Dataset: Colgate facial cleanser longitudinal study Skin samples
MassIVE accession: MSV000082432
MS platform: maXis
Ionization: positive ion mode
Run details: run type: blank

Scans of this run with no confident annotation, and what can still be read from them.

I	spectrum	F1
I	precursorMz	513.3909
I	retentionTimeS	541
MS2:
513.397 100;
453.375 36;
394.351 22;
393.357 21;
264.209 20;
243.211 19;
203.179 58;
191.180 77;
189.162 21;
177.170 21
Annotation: The ion is C33H53O4+.

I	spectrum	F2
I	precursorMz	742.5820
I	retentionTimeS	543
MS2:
725.581 24;
724.576 42 = C42H78NO8+ (loss of H2O);
563.511 22;
562.518 51 = C36H68NO3+ (loss of C6H12O6);
544.501 17;
280.263 14 = C18H34NO+;
263.253 19;
262.253 100 = C18H32N+;
239.091 12 = C12H15O5+;
233.228 19
Annotation: Ion C42H80NO9+, likely [M+H]+ of C42H79NO9; structure open. Class: Sphingolipids. Confidence 0.97.

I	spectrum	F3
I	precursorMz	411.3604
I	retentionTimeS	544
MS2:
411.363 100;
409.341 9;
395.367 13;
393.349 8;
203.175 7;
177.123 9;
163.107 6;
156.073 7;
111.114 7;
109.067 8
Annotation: Ion formula probably C29H47O+.

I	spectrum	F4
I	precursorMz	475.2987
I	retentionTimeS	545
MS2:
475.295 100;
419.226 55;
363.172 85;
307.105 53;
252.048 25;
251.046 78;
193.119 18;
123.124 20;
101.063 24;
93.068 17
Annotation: The ion is C28H44O4P+. This scan alone may not settle the call.

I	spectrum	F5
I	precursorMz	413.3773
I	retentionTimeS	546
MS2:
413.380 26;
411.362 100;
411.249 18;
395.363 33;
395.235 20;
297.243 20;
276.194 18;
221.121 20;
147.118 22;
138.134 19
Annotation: The ion is C29H49O+.

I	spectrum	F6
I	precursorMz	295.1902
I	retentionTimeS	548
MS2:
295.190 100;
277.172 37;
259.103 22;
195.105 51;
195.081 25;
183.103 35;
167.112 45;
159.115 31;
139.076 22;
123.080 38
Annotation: Ion formula probably C17H27O4+. Much of the strong signal is not assigned to this ion.

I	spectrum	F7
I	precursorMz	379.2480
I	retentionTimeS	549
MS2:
379.251 36 = C22H35O5+ (precursor);
362.251 19;
361.234 100 = C22H33O4+ (loss of H2O);
335.318 18;
279.157 31 = C16H23O4+ (loss of C6H12O);
267.157 45 = C15H23O4+ (loss of C7H12O);
177.091 26 = C11H13O2+;
163.149 21 = C12H19+;
141.054 18 = C7H9O3+;
105.071 20 = C8H9+
Annotation: Ion formula probably C22H35O5+. Confidence 0.84.

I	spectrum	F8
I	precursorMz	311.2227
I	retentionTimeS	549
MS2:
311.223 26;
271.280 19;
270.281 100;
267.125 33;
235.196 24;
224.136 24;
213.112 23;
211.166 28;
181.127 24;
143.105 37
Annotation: Ion formula probably C18H31O4+. This scan alone may not settle the call. Much of the strong signal is not assigned to this ion.

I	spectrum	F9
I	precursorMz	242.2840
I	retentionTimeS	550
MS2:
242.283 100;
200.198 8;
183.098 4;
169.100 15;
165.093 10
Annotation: Ion formula probably C16H36N+.

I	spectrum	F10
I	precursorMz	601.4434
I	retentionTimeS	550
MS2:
601.452 24 = C37H61O6+ (precursor);
599.453 5;
599.423 5;
413.366 7;
412.365 14;
411.363 100 = C29H47O+ (loss of C8H14O5);
318.180 6;
317.172 35 = C19H25O4+;
175.131 4;
124.089 5
Annotation: Ion formula probably C37H61O6+. This scan alone may not settle the call. Confidence 0.65.

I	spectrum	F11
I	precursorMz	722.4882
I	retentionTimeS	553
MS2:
664.455 48;
663.451 100 = C42H64O4P+ (loss of C2H5NO);
608.397 14;
607.391 28 = C38H56O4P+ (loss of C6H13NO);
552.332 17;
551.326 37 = C34H48O4P+ (loss of C10H21NO);
495.265 41 = C30H40O4P+;
439.202 44 = C26H32O4P+;
383.141 20;
327.077 14 = C18H16O4P+
Annotation: Ion formula probably C44H69NO5P+. Confidence 0.58.

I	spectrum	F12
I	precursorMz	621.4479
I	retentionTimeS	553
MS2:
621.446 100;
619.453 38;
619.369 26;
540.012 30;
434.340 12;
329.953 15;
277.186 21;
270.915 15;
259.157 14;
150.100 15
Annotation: Ion formula probably C38H62NaO5+. This ion alone may not settle the call. Much of the strong signal is not assigned to this ion.

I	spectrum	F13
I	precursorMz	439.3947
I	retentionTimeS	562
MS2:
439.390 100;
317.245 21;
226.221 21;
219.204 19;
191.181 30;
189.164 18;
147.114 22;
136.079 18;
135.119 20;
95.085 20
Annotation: Ion formula probably C31H51O+. This scan alone may not settle the call. Much of the strong signal is not assigned to this ion.

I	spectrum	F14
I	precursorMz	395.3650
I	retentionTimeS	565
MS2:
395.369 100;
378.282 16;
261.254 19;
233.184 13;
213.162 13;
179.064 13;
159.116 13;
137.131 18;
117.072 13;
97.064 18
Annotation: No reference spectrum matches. Formula: undetermined. Low-mass fragments fit 159.116 C12H15+.

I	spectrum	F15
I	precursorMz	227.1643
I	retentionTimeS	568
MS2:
209.152 100 = C13H21O2+ (loss of H2O);
151.105 4;
127.107 19;
123.076 21;
121.097 17;
119.082 18;
111.077 15
Annotation: Ion formula probably C13H23O3+. Confidence 0.82.
Structure candidates for C13H22O3 [M+H]+, most likely first: CC12CCC(O)C(C)(C)C13CCC(C2)OO3 16%; 6-hydroxy-7,12-dimethyl-1-oxacyclododec-9-en-2-one, CC1CC=CCC(C)C(O)CCCC(=O)O1 11%; 3,3-dimethyl-1,5-dioxaspiro[5.7]tridecan-10-one, CC1(C)COC2(CCCC(=O)CCC2)OC1 5%; something else 68%

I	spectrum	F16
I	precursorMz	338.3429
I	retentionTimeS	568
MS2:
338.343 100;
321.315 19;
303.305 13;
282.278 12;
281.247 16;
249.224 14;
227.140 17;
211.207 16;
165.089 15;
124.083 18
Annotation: Ion formula probably C22H44NO+. This scan alone may not settle the call.

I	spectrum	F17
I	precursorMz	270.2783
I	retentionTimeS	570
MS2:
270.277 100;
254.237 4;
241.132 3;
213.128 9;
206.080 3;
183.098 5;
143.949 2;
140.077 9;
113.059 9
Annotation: Ion formula probably C17H36NO+. This scan alone may not settle the call.

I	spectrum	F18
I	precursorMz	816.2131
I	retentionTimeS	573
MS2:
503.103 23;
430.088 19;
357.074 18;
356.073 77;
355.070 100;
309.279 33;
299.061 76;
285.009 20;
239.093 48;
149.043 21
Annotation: Reads as siloxane background ion. This scan alone may not settle the call. Confidence 0.93.

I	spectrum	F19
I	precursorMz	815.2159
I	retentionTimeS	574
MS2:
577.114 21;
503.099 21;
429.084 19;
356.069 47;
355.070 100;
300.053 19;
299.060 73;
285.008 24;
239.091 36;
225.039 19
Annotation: Reads as siloxane background ion. Confidence 0.95.

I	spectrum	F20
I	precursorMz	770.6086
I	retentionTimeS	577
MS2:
754.602 11;
753.592 24 = C44H81O9+ (loss of NH3);
752.605 24 = C44H82NO8+ (loss of H2O);
591.565 18;
590.542 25;
573.535 12 = C42H69+ (loss of C2H15NO9);
487.308 10;
309.283 16;
263.255 22;
262.250 100 = C18H32N+
Annotation: Probably HexCer 38:2;O3, C44H83NO9, as [M+H]+. Confidence 0.74.

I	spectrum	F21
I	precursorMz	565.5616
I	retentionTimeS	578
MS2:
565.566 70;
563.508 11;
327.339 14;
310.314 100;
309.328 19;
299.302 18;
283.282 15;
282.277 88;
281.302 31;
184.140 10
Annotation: The ion is C36H73N2O2+. This scan alone may not settle the call.

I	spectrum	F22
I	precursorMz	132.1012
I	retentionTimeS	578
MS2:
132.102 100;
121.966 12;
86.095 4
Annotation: Ion C6H14NO2+, likely [M+H]+ of C6H13NO2; structure open.

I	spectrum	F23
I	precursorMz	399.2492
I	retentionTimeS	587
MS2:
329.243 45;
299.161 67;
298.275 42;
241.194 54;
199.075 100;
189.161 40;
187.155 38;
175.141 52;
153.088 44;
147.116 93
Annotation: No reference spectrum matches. Formula: undetermined.

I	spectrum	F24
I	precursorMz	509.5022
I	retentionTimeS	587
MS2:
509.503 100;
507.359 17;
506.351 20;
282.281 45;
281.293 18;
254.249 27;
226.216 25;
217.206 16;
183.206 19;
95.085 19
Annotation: Ion formula probably C32H65N2O2+. This scan alone may not settle the call.

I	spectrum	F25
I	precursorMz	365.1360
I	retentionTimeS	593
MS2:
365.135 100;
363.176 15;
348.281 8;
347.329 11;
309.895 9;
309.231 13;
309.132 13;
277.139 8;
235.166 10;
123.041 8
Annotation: Ion formula probably C20H22NaO5+. This ion alone may not settle the call.

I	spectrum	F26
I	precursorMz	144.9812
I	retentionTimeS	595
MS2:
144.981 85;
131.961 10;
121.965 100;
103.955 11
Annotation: Reads as inorganic or metal-containing ion. Confidence 0.80.

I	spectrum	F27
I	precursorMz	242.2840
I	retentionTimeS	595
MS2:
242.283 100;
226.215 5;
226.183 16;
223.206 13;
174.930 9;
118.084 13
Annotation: Ion formula probably C16H36N+.

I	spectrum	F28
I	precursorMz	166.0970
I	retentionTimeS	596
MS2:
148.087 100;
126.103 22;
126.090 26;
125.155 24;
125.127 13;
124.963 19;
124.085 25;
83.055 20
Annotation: Ion formula probably C8H12N3O+.

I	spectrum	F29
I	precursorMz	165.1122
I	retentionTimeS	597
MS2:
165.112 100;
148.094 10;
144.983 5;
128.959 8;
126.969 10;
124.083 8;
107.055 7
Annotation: Ion formula probably C8H13N4+. This scan alone may not settle the call.

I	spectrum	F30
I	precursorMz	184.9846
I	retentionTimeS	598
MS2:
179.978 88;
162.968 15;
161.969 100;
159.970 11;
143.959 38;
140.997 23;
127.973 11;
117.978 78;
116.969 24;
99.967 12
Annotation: Reads as inorganic or metal-containing ion. Confidence 0.80.
